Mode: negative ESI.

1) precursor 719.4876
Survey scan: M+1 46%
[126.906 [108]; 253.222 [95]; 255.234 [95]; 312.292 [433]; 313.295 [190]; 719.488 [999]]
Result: Composition C38H72O10P-; not identified further. This scan alone may not settle the call. It comes off at 10.1 min.

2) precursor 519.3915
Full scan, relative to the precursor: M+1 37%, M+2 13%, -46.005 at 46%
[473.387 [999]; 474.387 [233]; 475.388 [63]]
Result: Best ion formula, uncertain: C28H55O8-. Confidence 0.72. It comes off at 10.1 min.
Peak formulas, by exact mass: 473.387 C27H53O6-

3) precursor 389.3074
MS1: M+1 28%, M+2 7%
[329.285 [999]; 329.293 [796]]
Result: Best ion formula, uncertain: C25H41O3-. This scan alone may not settle the call. Confidence 0.84. It comes off at 10.1 min.
Peak formulas, by exact mass: 329.285 C23H37O-

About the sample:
Source: Asparagopsis taxiformis
Acquired on: Bruker timsTOF
Material: gametophyte thalli
Sampling year: 2021
Time: Winter
This injection: site: Bat galim; chromatography: Reversed phase; Phenomenex Kinetex C18 (50 x 2.1mm,1.7um); sample source: sample
Data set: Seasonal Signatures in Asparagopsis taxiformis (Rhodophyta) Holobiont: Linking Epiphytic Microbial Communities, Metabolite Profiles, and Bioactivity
